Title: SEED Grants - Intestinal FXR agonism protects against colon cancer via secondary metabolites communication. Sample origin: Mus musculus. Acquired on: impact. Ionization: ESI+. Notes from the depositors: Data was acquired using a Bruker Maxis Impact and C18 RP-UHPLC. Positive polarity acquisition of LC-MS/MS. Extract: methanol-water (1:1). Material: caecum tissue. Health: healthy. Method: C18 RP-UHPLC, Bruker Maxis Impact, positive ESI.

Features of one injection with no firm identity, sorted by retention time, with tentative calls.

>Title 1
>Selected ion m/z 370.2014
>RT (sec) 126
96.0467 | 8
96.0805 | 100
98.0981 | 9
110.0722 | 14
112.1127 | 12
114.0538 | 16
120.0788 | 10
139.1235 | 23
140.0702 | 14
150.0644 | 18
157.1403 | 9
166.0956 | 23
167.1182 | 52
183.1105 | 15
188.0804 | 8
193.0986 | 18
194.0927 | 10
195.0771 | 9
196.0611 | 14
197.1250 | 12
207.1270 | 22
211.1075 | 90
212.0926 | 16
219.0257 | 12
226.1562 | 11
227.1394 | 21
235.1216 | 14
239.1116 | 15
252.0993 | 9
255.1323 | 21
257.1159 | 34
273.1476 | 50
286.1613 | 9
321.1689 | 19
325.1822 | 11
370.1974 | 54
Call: Low-mass fragments fit 167.1182 C9H15N2O+, 140.0702 C7H10NO2+, 96.0805 C6H10N+. No confident formula. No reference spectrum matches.

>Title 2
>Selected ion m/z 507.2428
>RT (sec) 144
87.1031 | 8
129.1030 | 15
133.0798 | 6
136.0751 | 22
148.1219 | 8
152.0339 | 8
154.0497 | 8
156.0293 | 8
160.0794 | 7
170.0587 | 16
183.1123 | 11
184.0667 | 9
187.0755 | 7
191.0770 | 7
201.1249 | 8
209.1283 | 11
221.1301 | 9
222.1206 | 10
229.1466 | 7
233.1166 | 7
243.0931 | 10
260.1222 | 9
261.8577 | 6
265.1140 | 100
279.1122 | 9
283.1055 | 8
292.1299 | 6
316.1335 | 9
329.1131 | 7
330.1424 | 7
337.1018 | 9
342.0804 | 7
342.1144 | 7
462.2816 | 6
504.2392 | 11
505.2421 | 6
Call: Tentative composition C22H36N4NaO8+. Another ion of the same compound would help confirm this. Estimated probability 0.79.
Peak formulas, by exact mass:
129.1030 = C6H13N2O+
136.0751 = C8H10NO+
152.0339 = C7H6NO3+
154.0497 = C7H8NO3+
156.0293 = C6H6NO4+
170.0587 = C9H6N4+•
183.1123 = C9H15N2O2+
187.0755 = C12H11O2+
191.0770 = C5H11N4O4+
201.1249 = C12H18NaO+
209.1283 = C11H17N2O2+
222.1206 = C9H17N3NaO2+
233.1166 = C14H17O3+
243.0931 = C5H15N4O7+
260.1222 = C8H19N3NaO5+
265.1140 = C8H17N4O6+
283.1055 = C14H16N2NaO3+
330.1424 = C15H21N3NaO4+
337.1018 = C15H17N2O7+

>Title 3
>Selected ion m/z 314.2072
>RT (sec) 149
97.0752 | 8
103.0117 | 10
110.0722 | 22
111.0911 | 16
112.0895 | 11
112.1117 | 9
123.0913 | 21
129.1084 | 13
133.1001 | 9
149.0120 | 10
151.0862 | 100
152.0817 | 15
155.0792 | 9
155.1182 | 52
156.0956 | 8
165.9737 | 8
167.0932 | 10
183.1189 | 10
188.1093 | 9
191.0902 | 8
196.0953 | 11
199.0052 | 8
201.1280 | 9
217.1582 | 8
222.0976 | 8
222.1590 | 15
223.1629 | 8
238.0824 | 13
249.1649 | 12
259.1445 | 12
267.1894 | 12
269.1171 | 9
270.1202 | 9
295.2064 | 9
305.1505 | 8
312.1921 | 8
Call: Tentative composition C15H28N3O4+. Estimated probability 0.63.
Peak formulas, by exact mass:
97.0752 = C5H9N2+
111.0911 = C6H11N2+
112.1117 = C7H14N+
123.0913 = C7H11N2+
133.1001 = C10H13+
151.0862 = C8H11N2O+
152.0817 = C7H10N3O+
155.1182 = C8H15N2O+
201.1280 = C14H17O+
222.1590 = C12H20N3O+ (loss of C3H8O3)

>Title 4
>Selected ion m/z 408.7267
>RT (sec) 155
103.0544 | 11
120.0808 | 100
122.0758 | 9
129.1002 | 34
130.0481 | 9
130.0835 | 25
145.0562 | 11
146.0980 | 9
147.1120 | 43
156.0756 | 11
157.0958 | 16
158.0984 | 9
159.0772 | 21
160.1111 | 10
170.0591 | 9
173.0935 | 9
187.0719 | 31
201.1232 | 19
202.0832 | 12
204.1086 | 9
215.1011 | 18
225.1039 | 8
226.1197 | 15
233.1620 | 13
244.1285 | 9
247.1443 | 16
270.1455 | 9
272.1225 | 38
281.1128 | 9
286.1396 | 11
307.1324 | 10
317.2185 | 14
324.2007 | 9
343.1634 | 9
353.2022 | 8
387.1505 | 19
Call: Low-mass fragments fit 147.1120 C6H15N2O2+, 120.0808 C8H10N+, 103.0544 C8H7+. Possible markers: 120.0808 (phenylalanine immonium). No confident formula. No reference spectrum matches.

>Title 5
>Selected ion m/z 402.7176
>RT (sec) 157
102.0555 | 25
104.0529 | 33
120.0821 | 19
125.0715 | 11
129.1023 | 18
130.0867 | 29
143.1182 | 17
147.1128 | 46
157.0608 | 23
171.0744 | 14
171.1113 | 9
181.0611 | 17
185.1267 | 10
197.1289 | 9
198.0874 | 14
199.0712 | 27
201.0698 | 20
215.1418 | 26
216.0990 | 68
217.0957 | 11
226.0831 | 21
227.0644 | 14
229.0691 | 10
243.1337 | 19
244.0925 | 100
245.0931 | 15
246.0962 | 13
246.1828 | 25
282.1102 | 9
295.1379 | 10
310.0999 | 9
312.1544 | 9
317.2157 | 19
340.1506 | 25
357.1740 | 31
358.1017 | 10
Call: Low-mass fragments fit 157.0608 C6H9N2O3+, 147.1128 C6H15N2O2+, 143.1182 C7H15N2O+, 130.0867 C6H12NO2+, 129.1023 C6H13N2O+, 125.0715 C6H9N2O+. No confident formula. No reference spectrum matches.

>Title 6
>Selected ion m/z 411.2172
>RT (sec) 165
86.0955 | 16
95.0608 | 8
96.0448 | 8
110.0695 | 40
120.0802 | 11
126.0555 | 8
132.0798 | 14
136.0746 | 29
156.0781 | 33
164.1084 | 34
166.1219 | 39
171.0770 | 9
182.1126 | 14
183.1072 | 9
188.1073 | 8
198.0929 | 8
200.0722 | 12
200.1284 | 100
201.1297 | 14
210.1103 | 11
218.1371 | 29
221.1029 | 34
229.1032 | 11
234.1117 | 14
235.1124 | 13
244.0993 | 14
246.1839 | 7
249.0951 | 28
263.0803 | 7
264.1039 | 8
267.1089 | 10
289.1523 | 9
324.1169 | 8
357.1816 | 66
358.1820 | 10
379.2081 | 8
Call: Low-mass fragments fit 120.0802 C8H10N+, 96.0448 C5H6NO+, 95.0608 C5H7N2+. No confident formula. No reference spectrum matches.

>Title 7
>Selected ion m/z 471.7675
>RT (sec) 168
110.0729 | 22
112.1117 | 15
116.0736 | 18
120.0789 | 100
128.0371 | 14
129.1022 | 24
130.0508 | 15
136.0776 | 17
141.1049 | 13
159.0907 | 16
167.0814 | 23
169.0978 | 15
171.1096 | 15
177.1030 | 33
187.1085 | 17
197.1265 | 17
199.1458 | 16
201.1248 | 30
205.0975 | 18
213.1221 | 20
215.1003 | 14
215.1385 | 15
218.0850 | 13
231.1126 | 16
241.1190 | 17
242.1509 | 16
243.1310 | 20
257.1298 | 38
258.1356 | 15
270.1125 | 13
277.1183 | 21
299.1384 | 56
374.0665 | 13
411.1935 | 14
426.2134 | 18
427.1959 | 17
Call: Low-mass fragments fit 167.0814 C8H11N2O2+, 129.1022 C6H13N2O+, 112.1117 C7H14N+. No confident formula. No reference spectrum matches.

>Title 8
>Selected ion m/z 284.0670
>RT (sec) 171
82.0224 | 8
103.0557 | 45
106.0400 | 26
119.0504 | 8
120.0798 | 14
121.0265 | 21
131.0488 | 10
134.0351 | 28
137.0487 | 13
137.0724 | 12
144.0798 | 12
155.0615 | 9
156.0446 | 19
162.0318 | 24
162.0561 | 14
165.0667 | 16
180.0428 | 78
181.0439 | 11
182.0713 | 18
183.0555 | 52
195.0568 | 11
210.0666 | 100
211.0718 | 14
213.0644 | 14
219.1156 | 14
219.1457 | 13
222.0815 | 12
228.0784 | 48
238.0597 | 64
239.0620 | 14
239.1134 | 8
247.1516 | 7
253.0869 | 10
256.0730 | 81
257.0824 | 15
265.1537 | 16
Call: Tentative composition C14H10N3O4+.

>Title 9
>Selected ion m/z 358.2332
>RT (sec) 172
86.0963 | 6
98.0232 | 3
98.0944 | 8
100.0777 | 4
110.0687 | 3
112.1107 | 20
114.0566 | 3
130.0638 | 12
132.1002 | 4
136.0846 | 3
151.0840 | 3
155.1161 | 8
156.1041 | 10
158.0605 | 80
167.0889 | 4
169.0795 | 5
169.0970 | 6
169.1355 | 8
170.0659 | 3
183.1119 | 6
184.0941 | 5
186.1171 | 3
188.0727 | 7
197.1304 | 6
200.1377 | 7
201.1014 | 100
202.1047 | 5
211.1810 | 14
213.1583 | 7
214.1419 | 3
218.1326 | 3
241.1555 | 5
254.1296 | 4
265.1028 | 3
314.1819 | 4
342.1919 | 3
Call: Low-mass fragments fit 169.0970 C8H13N2O2+, 86.0963 C5H12N+. No confident formula. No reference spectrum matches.

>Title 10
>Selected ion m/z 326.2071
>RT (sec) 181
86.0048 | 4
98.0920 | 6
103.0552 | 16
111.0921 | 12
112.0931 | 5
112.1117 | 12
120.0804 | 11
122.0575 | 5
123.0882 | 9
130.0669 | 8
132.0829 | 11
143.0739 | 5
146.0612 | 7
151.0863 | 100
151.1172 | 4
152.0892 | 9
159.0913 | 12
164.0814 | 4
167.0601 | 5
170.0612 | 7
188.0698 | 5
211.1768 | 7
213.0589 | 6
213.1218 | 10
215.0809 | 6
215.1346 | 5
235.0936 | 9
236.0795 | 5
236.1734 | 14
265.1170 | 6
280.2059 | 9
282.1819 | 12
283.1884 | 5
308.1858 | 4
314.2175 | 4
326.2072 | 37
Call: Tentative composition C16H28N3O4+. Estimated probability 0.54.
Peak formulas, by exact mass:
111.0921 = C6H11N2+
112.1117 = C7H14N+
120.0804 = C8H10N+
151.0863 = C8H11N2O+
159.0913 = C10H11N2+
164.0814 = C8H10N3O+
167.0601 = C11H7N2+
326.2072 = precursor

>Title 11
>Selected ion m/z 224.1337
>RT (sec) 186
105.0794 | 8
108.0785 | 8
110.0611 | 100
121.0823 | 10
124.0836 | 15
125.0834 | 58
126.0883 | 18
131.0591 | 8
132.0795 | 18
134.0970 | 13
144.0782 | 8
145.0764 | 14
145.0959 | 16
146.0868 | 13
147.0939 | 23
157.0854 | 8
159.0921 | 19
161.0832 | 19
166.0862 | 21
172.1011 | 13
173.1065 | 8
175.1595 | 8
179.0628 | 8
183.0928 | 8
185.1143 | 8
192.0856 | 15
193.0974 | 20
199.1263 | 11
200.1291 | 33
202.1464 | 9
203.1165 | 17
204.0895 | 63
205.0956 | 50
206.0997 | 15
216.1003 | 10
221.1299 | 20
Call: Precursor loses C6H6 to 146.0868. No confident formula. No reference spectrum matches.

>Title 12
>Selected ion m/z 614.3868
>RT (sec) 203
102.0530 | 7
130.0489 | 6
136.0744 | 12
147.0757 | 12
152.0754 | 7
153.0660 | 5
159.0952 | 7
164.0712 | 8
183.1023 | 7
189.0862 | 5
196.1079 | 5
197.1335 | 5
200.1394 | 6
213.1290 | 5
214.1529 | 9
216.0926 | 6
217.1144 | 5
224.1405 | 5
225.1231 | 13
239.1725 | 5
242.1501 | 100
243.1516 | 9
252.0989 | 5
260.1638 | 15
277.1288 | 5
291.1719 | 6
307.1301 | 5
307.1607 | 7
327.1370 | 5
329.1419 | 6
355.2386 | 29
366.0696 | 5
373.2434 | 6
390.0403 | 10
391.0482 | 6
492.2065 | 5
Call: Tentative composition C28H52N7O8+. Estimated probability 0.54.
Peak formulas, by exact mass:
130.0489 = C5H8NO3+
136.0744 = C6H8N4+•
147.0757 = C5H11N2O3+
153.0660 = C7H9N2O2+
164.0712 = C9H10NO2+
183.1023 = C10H15O3+
189.0862 = C7H13N2O4+
196.1079 = C9H14N3O2+
200.1394 = C9H18N3O2+
225.1231 = C11H17N2O3+
242.1501 = C11H20N3O3+
252.0989 = C12H10N7+
260.1638 = C16H22NO2+
307.1301 = C16H15N6O+
307.1607 = C11H23N4O6+
327.1370 = C23H19O2+
329.1419 = C8H21N6O8+
373.2434 = C17H33N4O5+

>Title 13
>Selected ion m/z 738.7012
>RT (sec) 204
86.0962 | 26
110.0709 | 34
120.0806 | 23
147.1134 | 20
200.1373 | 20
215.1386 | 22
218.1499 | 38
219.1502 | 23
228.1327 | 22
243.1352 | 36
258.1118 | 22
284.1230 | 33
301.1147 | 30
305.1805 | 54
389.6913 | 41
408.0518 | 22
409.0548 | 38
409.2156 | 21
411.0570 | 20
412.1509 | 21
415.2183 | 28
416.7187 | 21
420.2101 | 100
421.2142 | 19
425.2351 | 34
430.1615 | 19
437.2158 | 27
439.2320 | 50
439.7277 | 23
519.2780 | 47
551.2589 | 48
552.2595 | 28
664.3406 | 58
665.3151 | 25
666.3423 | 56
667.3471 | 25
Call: Low-mass fragments fit 120.0806 C8H10N+, 110.0709 C5H8N3+, 86.0962 C5H12N+. Possible markers: 120.0806 (phenylalanine immonium), 110.0709 (histidine immonium), 86.0962 (leucine or isoleucine immonium). No confident formula. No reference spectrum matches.

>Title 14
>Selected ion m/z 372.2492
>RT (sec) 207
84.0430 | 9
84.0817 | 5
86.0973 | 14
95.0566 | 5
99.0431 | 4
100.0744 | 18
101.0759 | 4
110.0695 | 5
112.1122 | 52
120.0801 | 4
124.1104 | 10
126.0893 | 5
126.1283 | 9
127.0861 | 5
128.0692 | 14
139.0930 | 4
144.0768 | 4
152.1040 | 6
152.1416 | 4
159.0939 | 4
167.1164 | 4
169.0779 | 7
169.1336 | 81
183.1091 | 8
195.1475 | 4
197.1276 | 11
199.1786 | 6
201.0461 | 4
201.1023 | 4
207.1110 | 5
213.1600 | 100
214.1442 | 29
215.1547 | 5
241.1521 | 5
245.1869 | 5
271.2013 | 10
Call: Tentative composition C18H34N3O5+. Estimated probability 0.87.
Peak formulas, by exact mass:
86.0973 = C5H12N+
99.0431 = C5H7O2+
112.1122 = C7H14N+
120.0801 = C8H10N+
126.1283 = C8H16N+
127.0861 = C6H11N2O+
144.0768 = C5H10N3O2+
169.1336 = C9H17N2O+
197.1276 = C10H17N2O2+
201.1023 = C12H13N2O+
213.1600 = C11H21N2O2+
214.1442 = C11H20NO3+
271.2013 = C14H27N2O3+

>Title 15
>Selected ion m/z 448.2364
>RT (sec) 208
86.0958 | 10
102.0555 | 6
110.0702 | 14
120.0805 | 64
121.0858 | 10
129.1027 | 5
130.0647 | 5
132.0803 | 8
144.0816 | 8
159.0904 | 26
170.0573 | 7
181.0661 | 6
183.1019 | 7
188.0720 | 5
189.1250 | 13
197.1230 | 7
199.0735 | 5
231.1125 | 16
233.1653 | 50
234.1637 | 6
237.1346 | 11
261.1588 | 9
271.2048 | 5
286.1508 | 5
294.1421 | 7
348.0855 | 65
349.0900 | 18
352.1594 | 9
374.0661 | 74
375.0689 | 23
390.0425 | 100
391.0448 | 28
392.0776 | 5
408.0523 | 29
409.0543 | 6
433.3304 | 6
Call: Low-mass fragments fit 132.0803 C9H10N+, 130.0647 C9H8N+, 129.1027 C6H13N2O+, 120.0805 C8H10N+, 102.0555 C4H8NO2+, 86.0958 C5H12N+. Possible markers: 120.0805 (phenylalanine immonium). No confident formula. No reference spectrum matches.

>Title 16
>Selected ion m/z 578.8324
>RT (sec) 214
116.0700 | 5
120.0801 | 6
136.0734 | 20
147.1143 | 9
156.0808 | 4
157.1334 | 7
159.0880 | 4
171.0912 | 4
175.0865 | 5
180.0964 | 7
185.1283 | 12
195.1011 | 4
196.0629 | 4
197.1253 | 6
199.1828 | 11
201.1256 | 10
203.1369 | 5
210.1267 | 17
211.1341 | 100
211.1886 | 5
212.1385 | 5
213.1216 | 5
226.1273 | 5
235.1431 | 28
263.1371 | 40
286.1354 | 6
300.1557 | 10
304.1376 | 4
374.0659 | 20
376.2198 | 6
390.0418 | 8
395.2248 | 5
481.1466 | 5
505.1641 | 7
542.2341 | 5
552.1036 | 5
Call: Low-mass fragments fit 157.1334 C8H17N2O+, 120.0801 C8H10N+, 116.0700 C5H10NO2+. No confident formula. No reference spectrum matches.
